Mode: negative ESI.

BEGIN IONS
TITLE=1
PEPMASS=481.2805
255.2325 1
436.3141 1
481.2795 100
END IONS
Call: Tentative composition C26H41O8-. A better scan would help confirm this. Energy setting: 10.

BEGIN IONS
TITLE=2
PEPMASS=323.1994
57.0341 2
59.0134 6 C2H3O2-
78.9588 32 CClO2-
79.9568 4
96.9596 4
113.0968 30 C7H13O-
125.0965 8 C8H13O-
127.1125 25 C8H15O-
130.0865 3
141.0913 5 C8H13O2-
143.1074 20 C8H15O2-
155.1071 10 C9H15O2-
157.1226 5 C9H17O2-
171.1024 19 C9H15O3-
201.1127 12
251.2015 14 C16H27O2- (loss of H5ClO2)
267.1958 7
269.2119 54 C16H29O3- (loss of H3ClO)
270.2150 7
283.1912 4
285.2069 32
286.2098 4
287.2225 100 C16H31O4- (loss of HCl)
288.2255 15
END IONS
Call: Likely formula C16H32O4 ([M+Cl]-, ion C16H32ClO4-). (p = 0.78). Energy setting: 50.
Structure candidates for C16H32O4 [M+Cl]-, most likely first: 8,16-dihydroxyhexadecanoic acid, O=C(O)CCCCCCC(O)CCCCCCCCO, p=0.18 | 7,16-dihydroxyhexadecanoic acid, O=C(O)CCCCCC(O)CCCCCCCCCO, p=0.13 | 10,16-dihydroxyhexadecanoic acid, O=C(O)CCCCCCCCC(O)CCCCCCO, p=0.06 | 9,10-Dihydroxyhexadecanoic acid, CCCCCCC(O)C(O)CCCCCCCC(=O)O, p=0.05 | 9,16-dihydroxy-palmitic acid, O=C(O)CCCCCCCC(O)CCCCCCCO, p=0.04 | something else, p=0.54

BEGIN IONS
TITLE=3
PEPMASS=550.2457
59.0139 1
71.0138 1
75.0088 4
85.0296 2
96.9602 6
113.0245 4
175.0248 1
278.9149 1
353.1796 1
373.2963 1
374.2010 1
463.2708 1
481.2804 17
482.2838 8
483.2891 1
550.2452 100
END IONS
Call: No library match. No confident formula. Fragments with one fitting formula: 113.0245 C5H5O3-, 85.0296 C4H5O2-, 75.0088 C2H3O3-, 71.0138 C3H3O2-. Possible markers: 113.0245 (hexuronic acid or hexose fragment). Energy setting: 30.

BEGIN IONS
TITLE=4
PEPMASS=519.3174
61.9880 1
75.0084 1 C2H3O3-
85.0291 1 C4H5O2-
112.9853 2
113.0242 6 C5H5O3-
116.9282 1
126.9044 1
168.9817 3
170.9608 2
174.9553 1
175.0245 4 C6H7O6-
193.0347 1 C6H9O7-
212.9709 2
213.0217 1
224.0688 1 C11H12O5-•
230.9817 1
242.0798 4 C11H14O6-•
293.2120 7 C18H29O3-
294.2156 3
295.2278 4 C18H31O3-
296.0881 2
304.9129 2
342.2725 1
343.2495 3 C19H35O5-
343.2849 6 C20H39O4-
344.2896 1
382.8736 1
387.2213 1
451.1421 1
460.2462 2
473.1280 2
473.2197 1
474.1300 1
475.2005 1
475.3038 1
519.3175 100 precursor
END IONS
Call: Tentative composition C26H47O10-. (p = 0.81). Energy setting: 20.

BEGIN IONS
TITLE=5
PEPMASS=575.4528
287.2225 100 C16H31O4-
288.2258 12
END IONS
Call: Tentative composition C32H63O8-. (p = 0.71). Energy setting: 10.

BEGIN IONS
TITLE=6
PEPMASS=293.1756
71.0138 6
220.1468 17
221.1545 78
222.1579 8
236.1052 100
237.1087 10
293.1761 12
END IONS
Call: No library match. Formula candidates: C17H25O4- (81% of fragment height). Under C17H25O4-: assigned ions: 221.1545 C14H21O2-, 71.0138 C3H3O2-. Energy setting: 20.

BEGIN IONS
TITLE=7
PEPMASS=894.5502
112.9847 3
181.0860 4 C10H13O3-
315.1961 3
331.2480 3
333.2065 100 C20H29O4-
334.2098 25
335.2224 64 C20H31O4-
544.3036 24 C27H47NO8P-
545.3087 4
546.3185 6 C27H49NO8P-
894.5487 36 precursor
END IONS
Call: Likely formula C48H82NO12P ([M-H]-, ion C48H81NO12P-). (p = 0.82). Energy setting: 10.

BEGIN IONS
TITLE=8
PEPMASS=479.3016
78.9597 8
96.9607 16
136.0534 7
137.0567 3
146.9615 2
149.0611 3
255.2332 39 C16H31O2-
371.2954 4 C25H39O2-
397.2742 2
399.2902 8 C26H39O3- (loss of CH4O4)
411.1849 2
417.3008 6 C26H41O4- (loss of CH2O3)
433.2955 2
435.3112 100 C26H43O5- (loss of CO2)
436.3145 24
END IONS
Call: Tentative composition C27H43O7-. (p = 0.68). Energy setting: 50.

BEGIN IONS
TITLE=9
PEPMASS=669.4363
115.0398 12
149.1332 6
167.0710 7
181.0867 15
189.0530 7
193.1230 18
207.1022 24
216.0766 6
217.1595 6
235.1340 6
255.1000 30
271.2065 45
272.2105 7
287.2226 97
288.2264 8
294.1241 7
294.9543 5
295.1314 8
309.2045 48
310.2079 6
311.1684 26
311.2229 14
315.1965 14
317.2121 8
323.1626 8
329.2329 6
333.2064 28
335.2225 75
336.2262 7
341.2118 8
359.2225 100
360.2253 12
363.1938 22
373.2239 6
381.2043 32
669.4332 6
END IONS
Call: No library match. No confident formula. Fragments with one fitting formula: 149.1332 C11H17-, 115.0398 C5H7O3-. Energy setting: 25.

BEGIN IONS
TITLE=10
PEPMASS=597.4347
287.2228 72 C16H31O4-
288.2264 8
307.1893 4
309.2047 100 C16H30NaO4-
310.2083 11
597.4337 5 precursor
END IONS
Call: Tentative composition C32H62NaO8-. This ion alone may not settle the call. (p = 0.69). Energy setting: 25.

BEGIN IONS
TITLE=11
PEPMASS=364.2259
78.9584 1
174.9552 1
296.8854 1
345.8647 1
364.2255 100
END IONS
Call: Tentative composition C17H35NO5P-. A better scan would help confirm this. Energy setting: 10.

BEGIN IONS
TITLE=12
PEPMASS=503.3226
111.0079 13 C5H3O3-
113.0234 4 C5H5O3-
154.9951 3
173.0082 3 C6H5O6-
175.0239 2
231.9672 2
279.2323 57 C18H31O2-
304.9136 5
305.2471 3 C20H33O2-
306.2510 2
434.8712 2
435.2482 2
503.3221 100 precursor
END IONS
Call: Tentative composition C26H47O9-. A better scan would help confirm this. (p = 0.89). Energy setting: 20.
Structure candidates for C26H48O9 [M-H]-, most likely first: CC(C)(C)OC(=O)CCCCCCCCCCCCCCCOC1OC(C(=O)O)C(O)C(O)C1O, p=0.14 | something else, p=0.86

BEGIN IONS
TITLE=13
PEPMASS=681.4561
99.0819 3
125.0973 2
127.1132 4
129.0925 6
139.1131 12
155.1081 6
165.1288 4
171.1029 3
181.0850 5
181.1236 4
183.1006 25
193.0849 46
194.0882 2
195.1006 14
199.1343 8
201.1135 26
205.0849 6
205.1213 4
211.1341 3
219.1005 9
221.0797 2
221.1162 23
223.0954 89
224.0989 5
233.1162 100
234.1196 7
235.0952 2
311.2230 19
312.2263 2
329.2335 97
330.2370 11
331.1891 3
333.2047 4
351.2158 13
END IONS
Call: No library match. No confident formula. Fragments with one fitting formula: 155.1081 C9H15O2-, 139.1131 C9H15O-, 129.0925 C7H13O2-. Energy setting: 50.

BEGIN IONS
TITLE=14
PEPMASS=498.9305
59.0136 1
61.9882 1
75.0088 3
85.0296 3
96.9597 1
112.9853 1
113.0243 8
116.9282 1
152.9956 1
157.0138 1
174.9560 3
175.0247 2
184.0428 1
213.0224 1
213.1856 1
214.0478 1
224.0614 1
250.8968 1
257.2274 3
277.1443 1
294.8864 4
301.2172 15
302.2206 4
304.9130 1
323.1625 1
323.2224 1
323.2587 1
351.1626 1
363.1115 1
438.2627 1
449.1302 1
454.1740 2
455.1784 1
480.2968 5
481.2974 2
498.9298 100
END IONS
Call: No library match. No confident formula. Fragments with one fitting formula: 113.0243 C5H5O3-, 85.0296 C4H5O2-, 75.0088 C2H3O3-, 59.0136 C2H3O2-. Possible markers: 113.0243 (hexuronic acid or hexose fragment). Energy setting: 25.

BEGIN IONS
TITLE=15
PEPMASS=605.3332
61.9885 1
85.0294 1 C4H5O2-
112.9858 2
113.0247 4 C5H5O3-
116.9283 1
126.9048 1
175.0248 3 C6H7O6-
319.2275 1 C20H31O3-
320.1135 1
321.1183 1 C13H21O9-
428.2477 1
429.3010 2 C27H41O4-
538.2022 2
538.2749 1
544.3039 5 C31H44O8-•
545.3071 2
546.3183 2 C31H46O8-•
605.3323 100 precursor
END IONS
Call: Tentative composition C33H49O10-. (p = 0.73). Energy setting: 20.

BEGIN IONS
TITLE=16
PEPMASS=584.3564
524.3347 64 C25H51NO8P- (loss of C2H4O2)
525.3382 11
584.3557 100 precursor
END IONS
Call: Likely formula C25H52NO8P ([M+CH3COO]-, ion C27H55NO10P-). This ion alone may not settle the call. (p = 0.82). Energy setting: 10.

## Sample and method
Source given for the study: Homo sapiens
Data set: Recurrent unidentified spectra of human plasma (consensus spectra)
